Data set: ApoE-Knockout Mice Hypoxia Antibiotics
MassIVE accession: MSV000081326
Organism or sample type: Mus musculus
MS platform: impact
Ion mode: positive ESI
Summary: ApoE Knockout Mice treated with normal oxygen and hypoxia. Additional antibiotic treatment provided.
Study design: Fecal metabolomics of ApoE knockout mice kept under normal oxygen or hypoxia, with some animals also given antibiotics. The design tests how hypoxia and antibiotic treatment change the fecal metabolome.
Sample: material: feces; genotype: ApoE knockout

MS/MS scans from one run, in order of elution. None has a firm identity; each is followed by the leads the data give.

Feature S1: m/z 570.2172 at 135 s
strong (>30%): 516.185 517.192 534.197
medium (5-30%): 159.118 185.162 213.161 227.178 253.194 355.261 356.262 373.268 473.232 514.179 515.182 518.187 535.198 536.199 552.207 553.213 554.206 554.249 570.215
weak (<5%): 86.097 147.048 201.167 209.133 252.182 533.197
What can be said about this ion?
Losses from the precursor: H2O to 552.207, 2 H2O to 534.197, 3 H2O to 516.185. Tentative formulas, best first: C27H35ClF2N3O6+ (79% of fragment height). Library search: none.

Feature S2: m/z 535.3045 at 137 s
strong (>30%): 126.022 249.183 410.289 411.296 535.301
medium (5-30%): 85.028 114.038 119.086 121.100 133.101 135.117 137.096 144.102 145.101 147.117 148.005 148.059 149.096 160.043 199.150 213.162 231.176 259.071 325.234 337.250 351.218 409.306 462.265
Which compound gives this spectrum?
Ion C25H47N2O8S+, likely [M+H]+ of C25H46N2O8S; structure open.
Assigned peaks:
85.028: C4H5O2+
119.086: C9H11+
126.022: C2H8NO3S+
133.101: C10H13+
135.117: C10H15+
137.096: C9H13O+
144.102: C7H14NO2+
145.101: C11H13+
147.117: C11H15+
148.005: C4H6NO3S+
148.059: C5H10NO4+
149.096: C10H13O+
160.043: C6H10NO2S+
259.071: C13H11N2O4+
325.234: C14H33N2O6+
337.250: C16H37N2O3S+
351.218: C17H35O5S+
409.306: C23H41N2O4+
410.289: C23H40NO5+
411.296: C20H43O8+
535.301: precursor
Ranked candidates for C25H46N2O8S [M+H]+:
21% C[N+](C)(C)CC(CC(=O)[O-])OC(=O)CCCCCCCC=CCCCCCC(=O)NCCS(=O)(=O)O (in silico)
79% not listed

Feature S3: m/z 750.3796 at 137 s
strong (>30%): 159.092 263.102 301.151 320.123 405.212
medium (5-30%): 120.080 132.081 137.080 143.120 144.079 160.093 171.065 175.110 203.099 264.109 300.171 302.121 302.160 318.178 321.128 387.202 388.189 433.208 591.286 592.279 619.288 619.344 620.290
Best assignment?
Ion C38H52N7O9+, likely [M+H]+ of C38H51N7O9; structure open. Class: Polypeptides.
Assigned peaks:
120.080: C8H10N+
132.081: C9H10N+
137.080: C5H13O4+
159.092: C10H11N2+
171.065: C8H11O4+
175.110: C10H13N3+•
263.102: C13H15N2O4+
300.171: C17H22N3O2+
301.151: C12H21N4O5+
433.208: C21H29N4O6+
619.344: C30H47N6O8+

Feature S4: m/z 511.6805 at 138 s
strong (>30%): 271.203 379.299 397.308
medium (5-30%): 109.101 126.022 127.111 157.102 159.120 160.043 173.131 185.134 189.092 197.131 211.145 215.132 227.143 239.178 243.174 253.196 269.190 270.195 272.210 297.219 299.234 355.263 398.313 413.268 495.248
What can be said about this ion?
By mass alone: 157.102 C12H13+, 109.101 C8H13+. No confident formula. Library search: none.

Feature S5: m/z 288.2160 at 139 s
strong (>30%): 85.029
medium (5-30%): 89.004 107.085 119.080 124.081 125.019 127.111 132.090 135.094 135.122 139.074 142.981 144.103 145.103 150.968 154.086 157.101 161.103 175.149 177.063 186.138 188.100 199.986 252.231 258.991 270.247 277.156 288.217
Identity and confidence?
Best ion formula, uncertain: C15H30NO4+.

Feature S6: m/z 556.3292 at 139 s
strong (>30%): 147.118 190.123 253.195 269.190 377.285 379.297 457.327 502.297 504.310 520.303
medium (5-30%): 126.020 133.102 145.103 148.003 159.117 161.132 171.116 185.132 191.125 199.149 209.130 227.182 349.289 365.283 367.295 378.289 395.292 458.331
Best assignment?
Best ion formula, uncertain: C29H50NO7S+. Class: Steroids and steroid derivatives.
Assigned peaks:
133.102: C10H13+
159.117: C12H15+
161.132: C12H17+
171.116: C13H15+
185.132: C14H17+
190.123: C12H16NO+
227.182: C14H27S+
253.195: C19H25+
269.190: C19H25O+
349.289: C26H37+
365.283: C26H37O+
377.285: C27H37O+
378.289: C27H38O+•
379.297: C27H39O+
395.292: C27H39O2+
502.297: C29H44NO4S+ (loss of 3 H2O)

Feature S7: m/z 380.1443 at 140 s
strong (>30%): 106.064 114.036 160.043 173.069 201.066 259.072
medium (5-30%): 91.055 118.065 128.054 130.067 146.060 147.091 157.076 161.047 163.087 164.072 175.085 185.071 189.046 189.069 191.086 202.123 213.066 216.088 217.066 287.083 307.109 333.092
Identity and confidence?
By mass alone: 157.076 C10H9N2+, 147.091 C9H11N2+, 118.065 C8H8N+, 106.064 C7H8N+, 91.055 C7H7+. No confident formula. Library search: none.

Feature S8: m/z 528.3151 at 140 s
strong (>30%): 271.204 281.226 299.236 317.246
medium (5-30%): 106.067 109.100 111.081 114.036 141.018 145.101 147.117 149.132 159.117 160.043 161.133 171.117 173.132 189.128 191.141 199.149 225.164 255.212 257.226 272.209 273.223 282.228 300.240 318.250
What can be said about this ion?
Best ion formula, uncertain: C27H46NO9+.
Assigned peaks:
111.081: C7H11O+
141.018: C6H5O4+
145.101: C11H13+
147.117: C11H15+
149.132: C11H17+
159.117: C12H15+
161.133: C12H17+
171.117: C13H15+
173.132: C13H17+
189.128: C13H17O+
225.164: C17H21+
257.226: C19H29+
271.204: C19H27O+
281.226: C21H29+
299.236: C21H31O+
317.246: C21H33O2+
Ranked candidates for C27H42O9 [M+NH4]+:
14% 17alpha-hydroxypregnanolone glucuronide, CC(=O)C1(O)CCC2C3CCC4CC(OC5OC(C(=O)O)C(O)C(O)C5O)CCC4(C)C3CCC21C
86% not listed

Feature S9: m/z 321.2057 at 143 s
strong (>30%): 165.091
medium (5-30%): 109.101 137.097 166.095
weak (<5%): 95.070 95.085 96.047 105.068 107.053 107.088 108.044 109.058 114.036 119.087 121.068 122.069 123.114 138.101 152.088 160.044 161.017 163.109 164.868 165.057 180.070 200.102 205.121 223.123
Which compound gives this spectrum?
[M+H]+ of C19H28O4; best candidate, uncertain: 5'-Carboxy-alpha-chromanol, Cc1c(C)c2c(c(C)c1O)CCC(C)(CCCC(C)C(=O)O)O2. This scan alone may not settle the call.
Assigned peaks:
109.101: C8H13+
137.097: C9H13O+
165.091: C10H13O2+
Ranked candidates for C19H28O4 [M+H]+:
56% 5'-Carboxy-alpha-chromanol, Cc1c(C)c2c(c(C)c1O)CCC(C)(CCCC(C)C(=O)O)O2
9% Cc1c(C)c2c(c(C)c1O)CCC(C)(CCC(=O)OC(C)C)O2
35% not listed

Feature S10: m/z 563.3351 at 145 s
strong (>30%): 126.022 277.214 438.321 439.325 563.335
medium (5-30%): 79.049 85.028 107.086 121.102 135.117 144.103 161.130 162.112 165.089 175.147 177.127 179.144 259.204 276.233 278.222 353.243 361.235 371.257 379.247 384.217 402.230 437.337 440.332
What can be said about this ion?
Best ion formula, uncertain: C27H51N2O8S+.
Assigned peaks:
85.028: C4H5O2+
121.102: C9H13+
126.022: C2H8NO3S+
135.117: C10H15+
144.103: C7H14NO2+
162.112: C7H16NO3+
175.147: C13H19+
177.127: C12H17O+
276.233: C18H30NO+
353.243: C19H33N2O4+
371.257: C24H35O3+
379.247: C22H35O5+
402.230: C20H36NO5S+
437.337: C25H45N2O4+
438.321: C25H44NO5+
563.335: precursor
Ranked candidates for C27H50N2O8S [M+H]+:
18% C[N+](C)(C)CC(CC(=O)[O-])OC(=O)CCCCCCCC=CCCCCCCCC(=O)NCCS(=O)(=O)O (in silico)
82% not listed

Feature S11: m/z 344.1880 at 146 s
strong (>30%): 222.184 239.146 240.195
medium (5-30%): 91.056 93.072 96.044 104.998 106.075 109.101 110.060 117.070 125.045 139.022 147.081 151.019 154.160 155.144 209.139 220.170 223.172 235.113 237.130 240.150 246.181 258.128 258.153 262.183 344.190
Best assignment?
Best ion formula, uncertain: C17H30NO4S+.
Assigned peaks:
96.044: C5H6NO+
109.101: C8H13+
110.060: C6H8NO+
117.070: C9H9+
147.081: C10H11O+
220.170: C14H22NO+
222.184: C14H24NO+
237.130: C14H21OS+
239.146: C14H23OS+
240.195: C14H26NO2+
258.153: C13H24NO2S+ (loss of C4H6O2)
262.183: C13H28NO2S+ (loss of C4H2O2)
344.190: precursor

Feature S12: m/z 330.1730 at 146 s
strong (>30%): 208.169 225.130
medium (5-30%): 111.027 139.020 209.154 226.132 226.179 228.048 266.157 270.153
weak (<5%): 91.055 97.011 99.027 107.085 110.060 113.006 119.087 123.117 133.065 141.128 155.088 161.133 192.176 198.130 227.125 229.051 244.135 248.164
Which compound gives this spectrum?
Best ion formula, uncertain: C16H28NO4S+. This scan alone may not settle the call.
Assigned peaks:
97.011: C5H5S+
107.085: C8H11+
111.027: C6H7S+
139.020: C7H7OS+
141.128: C9H17O+
198.130: C11H20NS+
208.169: C13H22NO+
209.154: C13H21O2+
225.130: C13H21OS+
226.179: C13H24NO2+
266.157: C15H24NOS+ (loss of CH2O2 + H2O)

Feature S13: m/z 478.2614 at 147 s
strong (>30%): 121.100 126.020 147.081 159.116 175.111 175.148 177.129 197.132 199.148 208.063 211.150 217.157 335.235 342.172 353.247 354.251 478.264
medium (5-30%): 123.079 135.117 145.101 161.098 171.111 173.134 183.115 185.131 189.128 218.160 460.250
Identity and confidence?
Ion C26H40NO5S+, likely [M+H]+ of C26H39NO5S; structure open. Class: Steroids and steroid derivatives.
Assigned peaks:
135.117: C10H15+
145.101: C11H13+
147.081: C10H11O+
159.116: C12H15+
175.111: C12H15O+
175.148: C13H19+
197.132: C15H17+
199.148: C15H19+
208.063: C7H14NO4S+
335.235: C24H31O+
342.172: C17H28NO4S+
353.247: C24H33O2+
460.250: C26H38NO4S+ (loss of H2O)
478.264: precursor
Ranked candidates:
17% CC(CCC(=O)NCCS(=O)(=O)O)C1CCC2C3C=CC4=CC(=O)CCC4(C)C3CCC12C as [M+H]+ (in silico)
6% CC(CCC(=O)NCCS(=O)(=O)O)C1CCC2C3C(O)CC4=CC(=O)CCC4(C)C3CCC12C as [M+H-H2O]+
77% not listed

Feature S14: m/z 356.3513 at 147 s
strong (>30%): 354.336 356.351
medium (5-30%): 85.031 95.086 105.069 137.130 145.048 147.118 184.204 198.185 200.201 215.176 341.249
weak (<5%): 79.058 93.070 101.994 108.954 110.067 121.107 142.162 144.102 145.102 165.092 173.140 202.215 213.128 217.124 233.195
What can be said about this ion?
Best ion formula, uncertain: C22H46NO2+.

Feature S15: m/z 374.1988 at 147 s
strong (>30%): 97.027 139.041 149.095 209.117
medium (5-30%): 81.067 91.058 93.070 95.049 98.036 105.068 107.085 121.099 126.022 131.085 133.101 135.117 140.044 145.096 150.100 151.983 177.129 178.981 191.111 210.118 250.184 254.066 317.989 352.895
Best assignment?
By mass alone: 145.096 C6H13N2O2+, 135.117 C10H15+, 133.101 C10H13+, 131.085 C10H11+, 107.085 C8H11+, 93.070 C7H9+. No confident formula. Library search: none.
